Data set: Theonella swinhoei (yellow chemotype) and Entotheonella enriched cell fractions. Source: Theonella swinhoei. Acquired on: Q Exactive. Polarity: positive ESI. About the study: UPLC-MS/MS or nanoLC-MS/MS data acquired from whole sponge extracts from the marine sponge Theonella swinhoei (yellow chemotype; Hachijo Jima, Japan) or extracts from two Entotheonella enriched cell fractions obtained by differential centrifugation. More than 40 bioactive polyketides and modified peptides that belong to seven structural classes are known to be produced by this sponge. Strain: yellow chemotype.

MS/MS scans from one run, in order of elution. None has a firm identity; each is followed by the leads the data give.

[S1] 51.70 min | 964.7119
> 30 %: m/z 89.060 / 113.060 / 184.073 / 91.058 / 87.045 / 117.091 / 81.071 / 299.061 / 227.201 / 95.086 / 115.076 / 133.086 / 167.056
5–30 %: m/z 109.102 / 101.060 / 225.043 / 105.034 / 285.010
Low-mass fragments fit 89.060 C4H9O2+, 87.045 C4H7O2+, 81.071 C6H9+. Often a marker: 89.060 (polyethylene glycol unit); isomers are possible.

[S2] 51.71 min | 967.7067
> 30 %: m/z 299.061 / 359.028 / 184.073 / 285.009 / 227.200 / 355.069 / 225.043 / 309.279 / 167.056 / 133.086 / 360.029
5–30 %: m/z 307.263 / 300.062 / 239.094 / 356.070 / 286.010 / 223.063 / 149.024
Reads as siloxane background ion. (p = 0.95)

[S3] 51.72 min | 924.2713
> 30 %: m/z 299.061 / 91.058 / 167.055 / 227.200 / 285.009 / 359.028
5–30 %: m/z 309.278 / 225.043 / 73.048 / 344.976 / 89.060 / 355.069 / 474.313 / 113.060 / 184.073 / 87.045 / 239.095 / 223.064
Reads as siloxane background ion. (p = 0.95)

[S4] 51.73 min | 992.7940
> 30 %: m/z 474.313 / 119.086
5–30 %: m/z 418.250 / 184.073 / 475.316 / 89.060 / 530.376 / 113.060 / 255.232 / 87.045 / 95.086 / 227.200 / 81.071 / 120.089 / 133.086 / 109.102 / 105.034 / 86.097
Low-mass fragments fit 89.060 C4H9O2+, 87.045 C4H7O2+, 86.097 C5H12N+, 81.071 C6H9+. Often a marker: 89.060 (polyethylene glycol unit); isomers are possible.

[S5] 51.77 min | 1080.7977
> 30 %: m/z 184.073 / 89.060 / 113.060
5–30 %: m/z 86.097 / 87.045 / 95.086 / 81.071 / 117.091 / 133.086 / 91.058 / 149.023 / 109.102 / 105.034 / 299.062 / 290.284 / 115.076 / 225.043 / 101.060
Low-mass fragments fit 89.060 C4H9O2+, 87.045 C4H7O2+, 86.097 C5H12N+, 81.071 C6H9+. Often a marker: 89.060 (polyethylene glycol unit); isomers are possible.

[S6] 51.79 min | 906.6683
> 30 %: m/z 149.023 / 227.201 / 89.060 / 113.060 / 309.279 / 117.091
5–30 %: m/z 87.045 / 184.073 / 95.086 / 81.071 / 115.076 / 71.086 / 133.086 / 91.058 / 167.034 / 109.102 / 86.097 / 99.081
Low-mass fragments fit 89.060 C4H9O2+, 87.045 C4H7O2+, 86.097 C5H12N+, 81.071 C6H9+, 71.086 C5H11+. Often a marker: 89.060 (polyethylene glycol unit); isomers are possible.

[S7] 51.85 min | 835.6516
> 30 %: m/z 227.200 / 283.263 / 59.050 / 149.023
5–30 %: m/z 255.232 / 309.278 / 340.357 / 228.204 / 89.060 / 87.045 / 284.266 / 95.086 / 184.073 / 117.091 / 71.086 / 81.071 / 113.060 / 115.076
Low-mass fragments fit 89.060 C4H9O2+, 87.045 C4H7O2+, 81.071 C6H9+, 71.086 C5H11+, 59.050 C3H7O+.

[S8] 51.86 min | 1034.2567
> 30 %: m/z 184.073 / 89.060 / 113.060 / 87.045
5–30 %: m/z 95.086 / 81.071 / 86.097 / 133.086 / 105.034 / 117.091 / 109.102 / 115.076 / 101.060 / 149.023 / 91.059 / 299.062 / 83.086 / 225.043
Low-mass fragments fit 89.060 C4H9O2+, 87.045 C4H7O2+, 86.097 C5H12N+, 83.086 C6H11+, 81.071 C6H9+. Often a marker: 89.060 (polyethylene glycol unit); isomers are possible.
